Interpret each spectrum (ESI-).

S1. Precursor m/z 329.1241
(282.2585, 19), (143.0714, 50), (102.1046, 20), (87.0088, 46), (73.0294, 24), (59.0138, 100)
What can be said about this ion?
Ion formula probably C15H21O8-. A better scan would help confirm this. (p = 0.82) The spectrum may be mixed. Retention 919 s. CE 30.
Peak formulas, by exact mass: m/z 143.0714 C7H11O3- loss of C8H10O5; m/z 87.0088 C3H3O3-; m/z 73.0294 C3H5O2-; m/z 59.0138 C2H3O2-

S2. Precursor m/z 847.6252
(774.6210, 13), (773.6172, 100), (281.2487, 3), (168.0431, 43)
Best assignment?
Ion formula probably C46H89NO10P-. What was isolated is the M+1 isotope of that ion. The spectrum may be mixed. Retention 920 s. CE 30.

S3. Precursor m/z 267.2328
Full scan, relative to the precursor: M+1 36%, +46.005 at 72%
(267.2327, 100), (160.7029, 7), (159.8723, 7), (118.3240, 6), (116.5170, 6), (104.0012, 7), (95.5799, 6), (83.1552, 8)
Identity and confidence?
Ion formula probably C17H31O2-. This ion alone may not settle the call. Retention 920 s. CE 30.

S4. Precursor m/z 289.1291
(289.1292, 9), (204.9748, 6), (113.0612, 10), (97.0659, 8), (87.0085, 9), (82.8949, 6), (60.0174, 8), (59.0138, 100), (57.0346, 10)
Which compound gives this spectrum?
Ion formula probably C13H21O7-. (p = 0.77) The spectrum may be mixed. Retention 920 s. CE 30.
Peak formulas, by exact mass: m/z 289.1292 C13H21O7- precursor; m/z 113.0612 C6H9O2- loss of C7H12O5; m/z 97.0659 C6H9O- loss of C7H12O6; m/z 87.0085 C3H3O3-; m/z 59.0138 C2H3O2-; m/z 57.0346 C3H5O-

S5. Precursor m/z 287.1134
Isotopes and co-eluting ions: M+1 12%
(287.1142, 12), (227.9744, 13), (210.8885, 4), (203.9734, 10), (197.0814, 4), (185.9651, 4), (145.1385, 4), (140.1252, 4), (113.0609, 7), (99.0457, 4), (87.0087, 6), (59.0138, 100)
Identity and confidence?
Ion formula probably C13H19O7-. (p = 0.56). Retention 920 s. CE 30.
Peak formulas, by exact mass: m/z 287.1142 C13H19O7- precursor; m/z 197.0814 C10H13O4- loss of C3H6O3; m/z 113.0609 C6H9O2- loss of C7H10O5; m/z 87.0087 C3H3O3-; m/z 59.0138 C2H3O2-

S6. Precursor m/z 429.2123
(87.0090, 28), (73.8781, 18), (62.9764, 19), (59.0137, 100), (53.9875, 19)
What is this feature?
Ion formula probably C21H33O9-. (p = 0.64) The spectrum may be mixed. Retention 920 s. CE 30.
Peak formulas, by exact mass: m/z 87.0090 C3H3O3-; m/z 59.0137 C2H3O2-

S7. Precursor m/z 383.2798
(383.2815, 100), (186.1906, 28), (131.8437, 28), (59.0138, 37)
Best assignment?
Ion formula probably C22H39O5-. The spectrum may be mixed. Retention 921 s. CE 30.

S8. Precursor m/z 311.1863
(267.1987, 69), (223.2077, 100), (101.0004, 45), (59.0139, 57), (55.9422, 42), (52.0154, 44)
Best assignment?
Ion formula probably C17H27O5-. The spectrum may be mixed. Retention 921 s. CE 30.

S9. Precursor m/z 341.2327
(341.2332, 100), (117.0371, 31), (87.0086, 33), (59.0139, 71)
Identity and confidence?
Ion formula probably C19H33O5-. (p = 0.85) The spectrum may be mixed. Retention 921 s. CE 30.
Peak formulas, by exact mass: m/z 341.2332 C19H33O5- precursor; m/z 87.0086 C3H3O3-; m/z 59.0139 C2H3O2-

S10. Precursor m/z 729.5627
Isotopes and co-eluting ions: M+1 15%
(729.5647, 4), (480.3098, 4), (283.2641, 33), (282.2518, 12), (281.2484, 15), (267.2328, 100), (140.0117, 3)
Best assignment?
Likely the lipid PE O-36:2 (C41H80NO7P, [M-H]-). What was isolated is the M+1 isotope of that ion. (p = 0.90). Retention 921 s. CE 30.

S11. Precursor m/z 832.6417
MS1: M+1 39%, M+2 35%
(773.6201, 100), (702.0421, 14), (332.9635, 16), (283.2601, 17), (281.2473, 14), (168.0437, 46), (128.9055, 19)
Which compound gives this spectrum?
Ion formula probably C46H88NO11-. What was isolated is the M+2 isotope of that ion. Retention 922 s. CE 30.

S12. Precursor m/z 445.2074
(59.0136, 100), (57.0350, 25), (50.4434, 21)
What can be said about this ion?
Ion formula probably C21H33O10-. A better scan would help confirm this. (p = 0.77) The spectrum may be mixed. Retention 922 s. CE 30.
Peak formulas, by exact mass: m/z 59.0136 C2H3O2-; m/z 57.0350 C3H5O-

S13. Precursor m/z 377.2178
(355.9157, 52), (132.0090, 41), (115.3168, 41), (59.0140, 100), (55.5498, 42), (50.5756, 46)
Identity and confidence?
The ion is C18H33O8-. A better scan would help confirm this. Much of the strong signal is not assigned to this ion. The spectrum may be mixed. Retention 922 s. CE 30.

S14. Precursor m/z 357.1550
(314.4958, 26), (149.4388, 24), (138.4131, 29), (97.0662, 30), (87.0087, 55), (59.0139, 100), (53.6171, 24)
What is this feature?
The ion is C17H25O8-. (p = 0.97) The spectrum may be mixed. Retention 922 s. CE 30.
Peak formulas, by exact mass: m/z 97.0662 C6H9O-; m/z 87.0087 C3H3O3-; m/z 59.0139 C2H3O2-

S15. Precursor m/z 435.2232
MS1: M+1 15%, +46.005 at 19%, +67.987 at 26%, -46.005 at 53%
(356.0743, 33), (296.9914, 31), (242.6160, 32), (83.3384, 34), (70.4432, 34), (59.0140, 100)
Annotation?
The ion is C20H35O10-. A better scan would help confirm this. Much of the strong signal is not assigned to this ion. Retention 922 s. CE 30.

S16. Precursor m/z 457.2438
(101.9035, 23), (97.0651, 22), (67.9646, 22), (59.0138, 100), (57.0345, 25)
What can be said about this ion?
Ion formula probably C23H37O9-. This ion alone may not settle the call. (p = 0.84) The spectrum may be mixed. Retention 922 s. CE 30.
Peak formulas, by exact mass: m/z 97.0651 C6H9O-; m/z 59.0138 C2H3O2-; m/z 57.0345 C3H5O-

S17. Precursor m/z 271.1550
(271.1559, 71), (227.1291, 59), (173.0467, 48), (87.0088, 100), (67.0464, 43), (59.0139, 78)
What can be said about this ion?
The ion is C14H23O5-. A better scan would help confirm this. (p = 0.97) The spectrum may be mixed. Retention 922 s. CE 30.
Peak formulas, by exact mass: m/z 271.1559 C14H23O5- precursor; m/z 227.1291 C12H19O4- loss of C2H4O; m/z 87.0088 C3H3O3- loss of C11H20O2; m/z 59.0139 C2H3O2-

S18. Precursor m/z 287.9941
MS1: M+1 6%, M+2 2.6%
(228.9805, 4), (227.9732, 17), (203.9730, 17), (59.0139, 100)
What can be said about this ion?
Precursor loses C2H4O2 to 227.9732. Candidate ion formulas, none certain: C8H8N3O5P2- (score 0.59, explains 95%). If right, neutral C8H9N3O5P2, [M-H]-. Assuming C8H8N3O5P2-: main product ions: 227.9732 C6H4N3O3P2-, 203.9730 C4H4N3O3P2-, 59.0139 C2H3O2-. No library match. Retention 923 s. CE 30.

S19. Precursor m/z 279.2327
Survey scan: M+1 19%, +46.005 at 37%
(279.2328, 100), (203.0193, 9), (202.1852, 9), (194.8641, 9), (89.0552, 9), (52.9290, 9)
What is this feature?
The ion is C18H31O2-. Possibly formed in the source. Retention 923 s. CE 30.

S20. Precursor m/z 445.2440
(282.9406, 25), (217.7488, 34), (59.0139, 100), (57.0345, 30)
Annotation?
Ion formula probably C22H37O9-. A better scan would help confirm this. (p = 0.71) The spectrum may be mixed. Retention 923 s. CE 30.
Peak formulas, by exact mass: m/z 59.0139 C2H3O2-; m/z 57.0345 C3H5O-

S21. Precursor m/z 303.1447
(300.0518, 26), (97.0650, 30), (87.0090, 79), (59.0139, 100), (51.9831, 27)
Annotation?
Ion formula probably C14H23O7-. (p = 0.85) The spectrum may be mixed. Retention 923 s. CE 30.
Peak formulas, by exact mass: m/z 97.0650 C6H9O-; m/z 87.0090 C3H3O3-; m/z 59.0139 C2H3O2-

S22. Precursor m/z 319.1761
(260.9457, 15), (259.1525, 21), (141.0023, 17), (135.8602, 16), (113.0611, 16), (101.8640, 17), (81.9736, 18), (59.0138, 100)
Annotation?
Ion formula probably C15H27O7-. (p = 0.65) The spectrum may be mixed. Retention 923 s. CE 30.
Peak formulas, by exact mass: m/z 113.0611 C6H9O2-; m/z 59.0138 C2H3O2-

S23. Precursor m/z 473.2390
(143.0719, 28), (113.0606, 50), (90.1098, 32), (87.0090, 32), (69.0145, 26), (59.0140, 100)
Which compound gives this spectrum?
Ion formula probably C23H37O10-. A better scan would help confirm this. (p = 0.84) The spectrum may be mixed. Retention 924 s. CE 30.
Peak formulas, by exact mass: m/z 143.0719 C7H11O3-; m/z 113.0606 C6H9O2-; m/z 87.0090 C3H3O3-; m/z 59.0140 C2H3O2-

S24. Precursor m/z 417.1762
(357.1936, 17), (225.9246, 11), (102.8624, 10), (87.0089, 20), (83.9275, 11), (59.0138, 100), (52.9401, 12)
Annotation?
Ion formula probably C19H29O10-. A better scan would help confirm this. (p = 0.83) The spectrum may be mixed. Retention 924 s. CE 30.
Peak formulas, by exact mass: m/z 87.0089 C3H3O3-; m/z 59.0138 C2H3O2-

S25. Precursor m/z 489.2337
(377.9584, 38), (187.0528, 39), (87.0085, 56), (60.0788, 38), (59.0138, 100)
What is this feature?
Ion formula probably C23H37O11-. A better scan would help confirm this. (p = 0.69) The spectrum may be mixed. Retention 924 s. CE 30.
Peak formulas, by exact mass: m/z 87.0085 C3H3O3-; m/z 59.0138 C2H3O2-

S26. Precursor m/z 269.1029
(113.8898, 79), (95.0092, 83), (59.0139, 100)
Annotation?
Ion formula probably C13H17O6-. The spectrum may be mixed. Retention 924 s. CE 30.

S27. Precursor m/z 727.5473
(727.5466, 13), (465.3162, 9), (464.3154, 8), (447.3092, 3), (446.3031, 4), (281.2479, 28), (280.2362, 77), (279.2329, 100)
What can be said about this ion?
Likely the lipid PE O-36:3 (C41H78NO7P, [M-H]-). What was isolated is the M+1 isotope of that ion. (p = 0.89). Retention 924 s. CE 30.

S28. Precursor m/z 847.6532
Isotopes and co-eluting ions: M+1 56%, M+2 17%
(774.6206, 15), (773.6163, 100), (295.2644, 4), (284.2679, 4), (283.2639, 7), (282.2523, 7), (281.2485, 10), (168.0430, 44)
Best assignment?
Likely the lipid SM 39:1;O3 (C44H89N2O7P, [M+CH3COO]-). (p = 0.89). Retention 924 s. CE 30.
Peak formulas, by exact mass: m/z 773.6163 C43H86N2O7P- loss of C3H6O2; m/z 283.2639 C18H35O2-; m/z 281.2485 C18H33O2-; m/z 168.0430 C4H11NO4P-

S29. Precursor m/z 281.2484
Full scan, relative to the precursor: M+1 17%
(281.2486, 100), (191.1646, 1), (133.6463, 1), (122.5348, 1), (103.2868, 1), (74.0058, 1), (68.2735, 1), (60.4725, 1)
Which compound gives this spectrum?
The ion is C18H33O2-. A better scan would help confirm this. Retention 924 s. CE 30.

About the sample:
Source: Caenorhabditis elegans
Instrument: Thermo Orbitrap ID-X Tribrid
Genotype: osm-8(dr170) mutant
Material: whole worms (day 1 adults)
Medium: NGM plates with OP50, 51 mM NaCl
Time: day 1 adult
Method: negative mode lipidomics, C18
This injection: sample source: C.Elegans tissue
Dataset: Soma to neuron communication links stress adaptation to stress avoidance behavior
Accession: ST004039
